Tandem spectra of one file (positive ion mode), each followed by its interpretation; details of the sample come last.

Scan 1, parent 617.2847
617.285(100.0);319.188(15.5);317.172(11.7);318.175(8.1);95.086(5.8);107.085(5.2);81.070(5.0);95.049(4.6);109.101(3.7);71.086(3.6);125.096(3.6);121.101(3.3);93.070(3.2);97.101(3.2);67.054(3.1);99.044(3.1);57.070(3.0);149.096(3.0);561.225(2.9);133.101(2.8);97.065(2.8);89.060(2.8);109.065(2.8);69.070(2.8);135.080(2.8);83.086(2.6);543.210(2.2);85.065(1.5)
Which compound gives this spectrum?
Small ions: 149.096 C10H13O+, 135.080 C9H11O+, 133.101 C10H13+, 109.101 C8H13+, 109.065 C7H9O+, 107.085 C8H11+, 99.044 C5H7O2+, 97.101 C7H13+, 97.065 C6H9O+, 95.086 C7H11+, 95.049 C6H7O+, 93.070 C7H9+, 89.060 C4H9O2+, 85.065 C5H9O+, 83.086 C6H11+, 81.070 C6H9+, 71.086 C5H11+, 69.070 C5H9+, 67.054 C5H7+, 57.070 C4H9+. Often a marker: 89.060 (polyethylene glycol unit); isomers are possible. No confident formula. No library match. Eluted at 8.2 min.

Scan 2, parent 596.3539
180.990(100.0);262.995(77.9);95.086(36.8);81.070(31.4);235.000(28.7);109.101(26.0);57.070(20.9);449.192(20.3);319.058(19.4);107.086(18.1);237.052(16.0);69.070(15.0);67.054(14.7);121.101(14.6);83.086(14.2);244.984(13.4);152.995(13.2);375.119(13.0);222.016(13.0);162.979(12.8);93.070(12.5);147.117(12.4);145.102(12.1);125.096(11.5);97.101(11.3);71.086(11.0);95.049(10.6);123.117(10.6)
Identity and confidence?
Small ions: 147.117 C11H15+, 145.102 C11H13+, 123.117 C9H15+, 109.101 C8H13+, 107.086 C8H11+, 97.101 C7H13+, 95.086 C7H11+, 95.049 C6H7O+, 93.070 C7H9+, 83.086 C6H11+, 81.070 C6H9+, 71.086 C5H11+, 69.070 C5H9+, 67.054 C5H7+, 57.070 C4H9+. Ranked ion formulas (unconfirmed): C28H55NO10P+ 0.12. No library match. Eluted at 8.2 min.

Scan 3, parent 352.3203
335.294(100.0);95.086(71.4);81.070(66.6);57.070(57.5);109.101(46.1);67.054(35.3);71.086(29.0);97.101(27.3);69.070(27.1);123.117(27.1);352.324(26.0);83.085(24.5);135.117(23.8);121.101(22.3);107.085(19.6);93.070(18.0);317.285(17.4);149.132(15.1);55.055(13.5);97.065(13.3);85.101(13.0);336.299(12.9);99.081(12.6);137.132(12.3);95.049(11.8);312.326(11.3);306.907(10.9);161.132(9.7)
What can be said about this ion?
Likely formula C22H38O2 ([M+NH4]+, ion C22H42NO2+). Eluted at 8.3 min.
Assigned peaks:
- m/z 55.055 C4H7+
- m/z 57.070 C4H9+
- m/z 67.054 C5H7+
- m/z 69.070 C5H9+
- m/z 71.086 C5H11+
- m/z 81.070 C6H9+
- m/z 83.085 C6H11+
- m/z 85.101 C6H13+
- m/z 93.070 C7H9+
- m/z 95.049 C6H7O+
- m/z 95.086 C7H11+
- m/z 97.065 C6H9O+
- m/z 97.101 C7H13+
- m/z 99.081 C6H11O+
- m/z 107.085 C8H11+
- m/z 109.101 C8H13+
- m/z 123.117 C9H15+
- m/z 135.117 C10H15+
- m/z 137.132 C10H17+
- m/z 149.132 C11H17+
- m/z 161.132 C12H17+
- m/z 335.294 C22H39O2+ (NH3 lost)
- m/z 352.324 C22H42NO2+ precursor

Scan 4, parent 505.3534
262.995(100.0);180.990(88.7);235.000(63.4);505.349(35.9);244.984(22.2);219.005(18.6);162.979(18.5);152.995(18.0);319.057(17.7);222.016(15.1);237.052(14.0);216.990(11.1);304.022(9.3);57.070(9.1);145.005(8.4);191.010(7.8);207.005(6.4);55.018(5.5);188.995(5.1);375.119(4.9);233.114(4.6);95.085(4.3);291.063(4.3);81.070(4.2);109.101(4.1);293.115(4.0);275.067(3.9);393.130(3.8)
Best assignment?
Small ions: 57.070 C4H9+, 55.018 C3H3O+. No confident formula. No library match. Eluted at 8.3 min.

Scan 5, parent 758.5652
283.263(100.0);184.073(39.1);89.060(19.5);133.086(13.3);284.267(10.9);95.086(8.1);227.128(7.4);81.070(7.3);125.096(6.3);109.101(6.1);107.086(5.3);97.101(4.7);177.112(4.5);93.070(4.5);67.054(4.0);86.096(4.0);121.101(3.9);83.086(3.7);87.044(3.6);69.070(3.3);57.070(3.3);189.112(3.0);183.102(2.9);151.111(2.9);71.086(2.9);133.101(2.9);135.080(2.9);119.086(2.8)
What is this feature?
Small ions: 133.086 C6H13O3+, 109.101 C8H13+, 107.086 C8H11+, 95.086 C7H11+, 89.060 C4H9O2+, 81.070 C6H9+. Often a marker: 89.060 (polyethylene glycol unit); isomers are possible. No confident formula. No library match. Eluted at 8.3 min.

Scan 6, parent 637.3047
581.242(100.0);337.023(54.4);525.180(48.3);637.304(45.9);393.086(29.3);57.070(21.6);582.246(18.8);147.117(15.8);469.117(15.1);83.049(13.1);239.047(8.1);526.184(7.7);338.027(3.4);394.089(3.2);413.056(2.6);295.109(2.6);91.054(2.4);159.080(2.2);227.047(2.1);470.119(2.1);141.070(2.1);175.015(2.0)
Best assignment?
Ion formula probably C33H51O8P2+. Eluted at 8.3 min.
Possible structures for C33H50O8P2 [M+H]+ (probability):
- CC(C)(C)c1ccc(OP2(=O)OCC3(CO2)COP(=O)(Oc2ccc(C(C)(C)C)cc2C(C)(C)C)OC3)c(C(C)(C)C)c1, p=47%
- not listed, p=53%
Assigned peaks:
- m/z 57.070 C4H9+
- m/z 83.049 C5H7O+
- m/z 147.117 C11H15+
- m/z 239.047 C11H12O4P+
- m/z 337.023 C11H15O8P2+
- m/z 393.086 C15H23O8P2+
- m/z 469.117 C21H27O8P2+
- m/z 525.180 C25H35O8P2+
- m/z 581.242 C29H43O8P2+ (C4H8 lost)
- m/z 637.304 C33H51O8P2+ precursor

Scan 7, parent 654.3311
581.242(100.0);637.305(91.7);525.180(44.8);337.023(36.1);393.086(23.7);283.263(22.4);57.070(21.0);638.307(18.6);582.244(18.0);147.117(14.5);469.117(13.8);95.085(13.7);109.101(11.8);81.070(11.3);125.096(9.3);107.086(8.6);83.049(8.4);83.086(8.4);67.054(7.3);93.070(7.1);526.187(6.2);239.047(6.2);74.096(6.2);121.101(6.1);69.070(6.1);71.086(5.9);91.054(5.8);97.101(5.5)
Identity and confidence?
[M+NH4]+ of C33H50O8P2; best candidate, uncertain: CC(C)(C)c1ccc(OP2(=O)OCC3(CO2)COP(=O)(Oc2ccc(C(C)(C)C)cc2C(C)(C)C)OC3)c(C(C)(C)C)c1. Eluted at 8.3 min.
Possible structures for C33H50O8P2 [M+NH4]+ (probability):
- CC(C)(C)c1ccc(OP2(=O)OCC3(CO2)COP(=O)(Oc2ccc(C(C)(C)C)cc2C(C)(C)C)OC3)c(C(C)(C)C)c1, p=60%
- not listed, p=40%
Assigned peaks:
- m/z 57.070 C4H9+
- m/z 67.054 C5H7+
- m/z 69.070 C5H9+
- m/z 71.086 C5H11+
- m/z 81.070 C6H9+
- m/z 83.049 C5H7O+
- m/z 83.086 C6H11+
- m/z 91.054 C7H7+
- m/z 93.070 C7H9+
- m/z 95.085 C7H11+
- m/z 97.101 C7H13+
- m/z 107.086 C8H11+
- m/z 109.101 C8H13+
- m/z 147.117 C11H15+
- m/z 239.047 C11H12O4P+
- m/z 283.263 C18H35O2+
- m/z 337.023 C11H15O8P2+
- m/z 393.086 C15H23O8P2+
- m/z 469.117 C21H27O8P2+
- m/z 525.180 C25H35O8P2+
- m/z 581.242 C29H43O8P2+ (C4H11N lost)
- m/z 637.305 C33H51O8P2+ (NH3 lost)

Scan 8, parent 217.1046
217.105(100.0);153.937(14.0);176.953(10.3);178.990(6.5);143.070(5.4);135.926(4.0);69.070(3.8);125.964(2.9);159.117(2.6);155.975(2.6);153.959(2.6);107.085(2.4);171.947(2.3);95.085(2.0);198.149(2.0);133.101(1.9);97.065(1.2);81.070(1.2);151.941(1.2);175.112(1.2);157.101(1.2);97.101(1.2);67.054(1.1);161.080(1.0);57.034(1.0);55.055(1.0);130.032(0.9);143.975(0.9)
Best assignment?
Ion formula probably C8H18NaO5+. A better scan would help confirm this. Eluted at 8.3 min.

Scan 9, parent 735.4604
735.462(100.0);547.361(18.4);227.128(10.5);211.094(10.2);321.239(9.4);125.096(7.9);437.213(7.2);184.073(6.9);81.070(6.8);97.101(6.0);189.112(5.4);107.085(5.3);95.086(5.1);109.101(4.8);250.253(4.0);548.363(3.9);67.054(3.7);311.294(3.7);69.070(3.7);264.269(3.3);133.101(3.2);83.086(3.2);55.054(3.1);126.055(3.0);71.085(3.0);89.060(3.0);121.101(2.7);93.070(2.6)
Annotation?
Small ions: 133.101 C10H13+, 126.055 C6H8NO2+, 109.101 C8H13+, 107.085 C8H11+, 97.101 C7H13+, 95.086 C7H11+, 93.070 C7H9+, 89.060 C4H9O2+, 83.086 C6H11+, 81.070 C6H9+, 71.085 C5H11+, 69.070 C5H9+, 67.054 C5H7+, 55.054 C4H7+. Often a marker: 89.060 (polyethylene glycol unit); isomers are possible. No confident formula. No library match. Eluted at 8.3 min.

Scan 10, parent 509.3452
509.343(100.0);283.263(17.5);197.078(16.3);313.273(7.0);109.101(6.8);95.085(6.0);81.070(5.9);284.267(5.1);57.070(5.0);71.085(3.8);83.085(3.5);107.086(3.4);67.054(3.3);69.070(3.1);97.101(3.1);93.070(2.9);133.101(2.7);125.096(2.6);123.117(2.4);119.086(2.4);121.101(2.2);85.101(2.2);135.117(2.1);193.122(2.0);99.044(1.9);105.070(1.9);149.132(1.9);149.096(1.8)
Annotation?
Likely formula C27H50O7 ([M+Na]+, ion C27H50NaO7+). Eluted at 8.3 min.
Assigned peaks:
- m/z 57.070 C4H9+
- m/z 67.054 C5H7+
- m/z 69.070 C5H9+
- m/z 71.085 C5H11+
- m/z 81.070 C6H9+
- m/z 83.085 C6H11+
- m/z 85.101 C6H13+
- m/z 93.070 C7H9+
- m/z 95.085 C7H11+
- m/z 97.101 C7H13+
- m/z 99.044 C5H7O2+
- m/z 105.070 C8H9+
- m/z 107.086 C8H11+
- m/z 109.101 C8H13+
- m/z 119.086 C9H11+
- m/z 123.117 C9H15+
- m/z 133.101 C10H13+
- m/z 135.117 C10H15+
- m/z 149.096 C10H13O+
- m/z 149.132 C11H17+
- m/z 193.122 C12H17O2+
- m/z 197.078 C8H14NaO4+
- m/z 283.263 C18H35O2+
- m/z 313.273 C19H37O3+
- m/z 509.343 C27H50NaO7+ precursor

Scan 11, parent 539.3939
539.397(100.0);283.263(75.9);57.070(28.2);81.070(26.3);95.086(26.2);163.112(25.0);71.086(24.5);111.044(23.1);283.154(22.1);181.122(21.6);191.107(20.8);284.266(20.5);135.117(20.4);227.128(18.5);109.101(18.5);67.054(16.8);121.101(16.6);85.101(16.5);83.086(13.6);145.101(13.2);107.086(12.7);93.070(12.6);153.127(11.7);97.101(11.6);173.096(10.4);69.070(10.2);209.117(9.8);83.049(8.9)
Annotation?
The ion is C31H55O7+. A better scan would help confirm this. Eluted at 8.4 min.
Assigned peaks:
- m/z 57.070 C4H9+
- m/z 67.054 C5H7+
- m/z 69.070 C5H9+
- m/z 71.086 C5H11+
- m/z 81.070 C6H9+
- m/z 83.049 C5H7O+
- m/z 83.086 C6H11+
- m/z 85.101 C6H13+
- m/z 93.070 C7H9+
- m/z 95.086 C7H11+
- m/z 97.101 C7H13+
- m/z 107.086 C8H11+
- m/z 109.101 C8H13+
- m/z 111.044 C6H7O2+
- m/z 135.117 C10H15+
- m/z 145.101 C11H13+
- m/z 153.127 C10H17O+
- m/z 163.112 C11H15O+
- m/z 173.096 C12H13O+
- m/z 181.122 C11H17O2+
- m/z 191.107 C12H15O2+
- m/z 209.117 C12H17O3+
- m/z 227.128 C12H19O4+
- m/z 283.154 C15H23O5+
- m/z 283.263 C18H35O2+
- m/z 539.397 C31H55O7+ precursor

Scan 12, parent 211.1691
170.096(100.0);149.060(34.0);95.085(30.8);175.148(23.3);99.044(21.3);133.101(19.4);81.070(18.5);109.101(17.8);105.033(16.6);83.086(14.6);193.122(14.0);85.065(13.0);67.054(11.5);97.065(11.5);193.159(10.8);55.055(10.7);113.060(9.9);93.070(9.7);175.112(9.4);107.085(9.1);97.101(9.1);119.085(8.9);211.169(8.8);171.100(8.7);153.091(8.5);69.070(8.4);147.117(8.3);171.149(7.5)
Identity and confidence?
Likely formula C13H22O2 ([M+H]+, ion C13H23O2+). Eluted at 8.4 min.
Assigned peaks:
- m/z 55.055 C4H7+
- m/z 67.054 C5H7+
- m/z 69.070 C5H9+
- m/z 81.070 C6H9+
- m/z 83.086 C6H11+
- m/z 85.065 C5H9O+
- m/z 93.070 C7H9+
- m/z 95.085 C7H11+
- m/z 97.065 C6H9O+
- m/z 97.101 C7H13+
- m/z 99.044 C5H7O2+
- m/z 107.085 C8H11+
- m/z 109.101 C8H13+
- m/z 113.060 C6H9O2+ (C7H14 lost)
- m/z 133.101 C10H13+ (C3H10O2 lost)
- m/z 147.117 C11H15+ (C2H8O2 lost)
- m/z 153.091 C9H13O2+ (C4H10 lost)
- m/z 175.148 C13H19+ (2 H2O lost)
- m/z 193.159 C13H21O+ (H2O lost)
- m/z 211.169 C13H23O2+ precursor

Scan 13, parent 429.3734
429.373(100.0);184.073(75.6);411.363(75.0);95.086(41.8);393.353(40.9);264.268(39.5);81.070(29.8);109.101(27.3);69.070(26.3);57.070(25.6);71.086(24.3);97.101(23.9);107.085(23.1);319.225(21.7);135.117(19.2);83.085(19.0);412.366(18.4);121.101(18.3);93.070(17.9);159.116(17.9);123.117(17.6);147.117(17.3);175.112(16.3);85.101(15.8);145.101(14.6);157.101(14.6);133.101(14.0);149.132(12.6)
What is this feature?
Losses from the precursor: H2O to 411.363, 2 H2O to 393.353. Small ions: 159.116 C12H15+, 157.101 C12H13+, 149.132 C11H17+, 147.117 C11H15+, 145.101 C11H13+, 135.117 C10H15+, 133.101 C10H13+, 123.117 C9H15+, 109.101 C8H13+, 107.085 C8H11+, 97.101 C7H13+, 95.086 C7H11+, 93.070 C7H9+, 85.101 C6H13+, 83.085 C6H11+, 81.070 C6H9+, 71.086 C5H11+, 69.070 C5H9+, 57.070 C4H9+. No confident formula. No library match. Eluted at 8.4 min.

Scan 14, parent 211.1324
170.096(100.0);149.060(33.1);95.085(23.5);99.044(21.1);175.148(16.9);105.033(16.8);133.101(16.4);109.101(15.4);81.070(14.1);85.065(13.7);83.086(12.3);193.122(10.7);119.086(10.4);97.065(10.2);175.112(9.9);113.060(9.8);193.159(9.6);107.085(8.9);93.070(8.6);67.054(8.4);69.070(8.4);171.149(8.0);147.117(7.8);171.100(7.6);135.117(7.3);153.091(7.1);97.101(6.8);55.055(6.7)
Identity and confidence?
Likely formula C12H18O3 ([M+H]+, ion C12H19O3+). Eluted at 8.4 min.
Assigned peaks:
- m/z 55.055 C4H7+
- m/z 67.054 C5H7+
- m/z 69.070 C5H9+
- m/z 81.070 C6H9+
- m/z 83.086 C6H11+
- m/z 85.065 C5H9O+
- m/z 93.070 C7H9+
- m/z 95.085 C7H11+
- m/z 97.065 C6H9O+
- m/z 97.101 C7H13+
- m/z 99.044 C5H7O2+
- m/z 105.033 C7H5O+
- m/z 107.085 C8H11+
- m/z 109.101 C8H13+
- m/z 113.060 C6H9O2+ (C6H10O lost)
- m/z 119.086 C9H11+ (C3H8O3 lost)
- m/z 133.101 C10H13+ (C2H6O3 lost)
- m/z 135.117 C10H15+ (C2H4O3 lost)
- m/z 147.117 C11H15+ (CH2O2 + H2O lost)
- m/z 149.060 C9H9O2+ (C3H10O lost)
- m/z 153.091 C9H13O2+ (C3H6O lost)
- m/z 175.112 C12H15O+ (2 H2O lost)
- m/z 193.122 C12H17O2+ (H2O lost)

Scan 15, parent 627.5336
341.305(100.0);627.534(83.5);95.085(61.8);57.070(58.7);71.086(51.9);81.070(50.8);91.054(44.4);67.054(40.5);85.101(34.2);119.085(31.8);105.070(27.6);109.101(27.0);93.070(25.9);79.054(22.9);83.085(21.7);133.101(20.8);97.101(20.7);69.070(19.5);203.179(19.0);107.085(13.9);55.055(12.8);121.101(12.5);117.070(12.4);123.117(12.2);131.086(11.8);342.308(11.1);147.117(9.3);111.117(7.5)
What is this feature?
Ion formula probably C41H71O4+. Eluted at 8.4 min.
Assigned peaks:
- m/z 55.055 C4H7+
- m/z 57.070 C4H9+
- m/z 67.054 C5H7+
- m/z 69.070 C5H9+
- m/z 71.086 C5H11+
- m/z 79.054 C6H7+
- m/z 81.070 C6H9+
- m/z 83.085 C6H11+
- m/z 85.101 C6H13+
- m/z 91.054 C7H7+
- m/z 93.070 C7H9+
- m/z 95.085 C7H11+
- m/z 97.101 C7H13+
- m/z 105.070 C8H9+
- m/z 107.085 C8H11+
- m/z 109.101 C8H13+
- m/z 111.117 C8H15+
- m/z 117.070 C9H9+
- m/z 119.085 C9H11+
- m/z 123.117 C9H15+
- m/z 131.086 C10H11+
- m/z 133.101 C10H13+
- m/z 147.117 C11H15+
- m/z 203.179 C15H23+
- m/z 341.305 C21H41O3+
- m/z 627.534 C41H71O4+ precursor

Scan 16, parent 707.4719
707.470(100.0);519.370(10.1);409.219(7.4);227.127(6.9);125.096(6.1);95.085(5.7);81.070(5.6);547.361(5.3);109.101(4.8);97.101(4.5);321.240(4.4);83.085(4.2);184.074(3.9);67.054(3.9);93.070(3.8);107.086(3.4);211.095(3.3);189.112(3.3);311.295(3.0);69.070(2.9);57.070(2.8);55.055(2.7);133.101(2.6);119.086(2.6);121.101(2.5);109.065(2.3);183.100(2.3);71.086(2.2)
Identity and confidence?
Small ions: 133.101 C10H13+, 119.086 C9H11+, 109.101 C8H13+, 109.065 C7H9O+, 107.086 C8H11+, 97.101 C7H13+, 95.085 C7H11+, 93.070 C7H9+, 83.085 C6H11+, 81.070 C6H9+, 71.086 C5H11+, 69.070 C5H9+, 67.054 C5H7+, 57.070 C4H9+, 55.055 C4H7+. No confident formula. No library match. Eluted at 8.4 min.

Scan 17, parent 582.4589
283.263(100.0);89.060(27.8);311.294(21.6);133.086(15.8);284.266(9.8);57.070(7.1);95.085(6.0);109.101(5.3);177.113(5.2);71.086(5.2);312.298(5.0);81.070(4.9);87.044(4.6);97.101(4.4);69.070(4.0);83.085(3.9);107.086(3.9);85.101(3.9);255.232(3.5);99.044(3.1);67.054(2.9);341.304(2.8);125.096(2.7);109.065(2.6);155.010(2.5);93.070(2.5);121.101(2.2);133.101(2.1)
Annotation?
[M+NH4]+ of C30H60O9; a weak lead is CCCCCCCCCCCCCCCC(=O)OCCOCCOCCOCCOCCOCCOCCO or something close to it. Eluted at 8.4 min.
Possible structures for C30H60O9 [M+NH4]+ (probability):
- CCCCCCCCCCCCCCCC(=O)OCCOCCOCCOCCOCCOCCOCCO, p=69%
- not listed, p=31%
Assigned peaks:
- m/z 57.070 C4H9+
- m/z 69.070 C5H9+
- m/z 71.086 C5H11+
- m/z 81.070 C6H9+
- m/z 87.044 C4H7O2+
- m/z 89.060 C4H9O2+
- m/z 95.085 C7H11+
- m/z 97.101 C7H13+
- m/z 109.101 C8H13+
- m/z 133.086 C6H13O3+
- m/z 177.113 C8H17O4+
- m/z 283.263 C18H35O2+
- m/z 311.294 C20H39O2+

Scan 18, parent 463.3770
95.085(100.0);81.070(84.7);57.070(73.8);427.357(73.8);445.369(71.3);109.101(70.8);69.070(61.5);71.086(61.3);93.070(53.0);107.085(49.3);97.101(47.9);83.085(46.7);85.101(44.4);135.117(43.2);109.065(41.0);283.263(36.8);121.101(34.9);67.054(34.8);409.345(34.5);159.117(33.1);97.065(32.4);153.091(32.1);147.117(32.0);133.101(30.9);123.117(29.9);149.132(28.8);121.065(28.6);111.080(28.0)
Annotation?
Likely formula C29H50O4 ([M+H]+, ion C29H51O4+). A better scan would help confirm this. Eluted at 8.4 min.
Possible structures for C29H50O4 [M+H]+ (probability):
- CC(=O)C12OC(C)(CCCC(C)CCCC(C)CCCC(C)C)CCC1(O)C(=O)C(C)=C2C, p=6%
- CCC(CCC(C)C1CCC2C3COC(=O)C4CC(O)C(O)CC4(C)C3CCC12C)C(C)C, p=5%
- Alpha-Tocospiro A, CC(=O)C1(O)C(C)=C(C)C(=O)C12CCC(C)(CCCC(C)CCCC(C)CCCC(C)C)O2, p=4%
- not listed, p=85%
Assigned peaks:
- m/z 57.070 C4H9+
- m/z 67.054 C5H7+
- m/z 69.070 C5H9+
- m/z 71.086 C5H11+
- m/z 81.070 C6H9+
- m/z 83.085 C6H11+
- m/z 85.101 C6H13+
- m/z 93.070 C7H9+
- m/z 95.085 C7H11+
- m/z 97.065 C6H9O+
- m/z 97.101 C7H13+
- m/z 107.085 C8H11+
- m/z 109.065 C7H9O+
- m/z 109.101 C8H13+
- m/z 111.080 C7H11O+
- m/z 121.065 C8H9O+
- m/z 123.117 C9H15+
- m/z 133.101 C10H13+
- m/z 135.117 C10H15+
- m/z 147.117 C11H15+
- m/z 149.132 C11H17+
- m/z 153.091 C9H13O2+
- m/z 159.117 C12H15+
- m/z 283.263 C18H35O2+
- m/z 427.357 C29H47O2+ (2 H2O lost)

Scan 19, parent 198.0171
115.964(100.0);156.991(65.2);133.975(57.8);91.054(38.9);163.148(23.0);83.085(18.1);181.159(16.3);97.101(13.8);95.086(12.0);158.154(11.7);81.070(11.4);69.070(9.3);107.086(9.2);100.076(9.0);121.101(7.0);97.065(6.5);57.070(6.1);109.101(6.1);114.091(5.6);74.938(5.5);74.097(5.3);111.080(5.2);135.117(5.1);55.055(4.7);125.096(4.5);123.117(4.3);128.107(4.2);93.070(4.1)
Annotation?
No confident formula. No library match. Eluted at 8.4 min.

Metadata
Mass spectrometer: Q Exactive
Sample metadata: run type: blank; method: C18 positive ESI Q Exactive Plus
Study: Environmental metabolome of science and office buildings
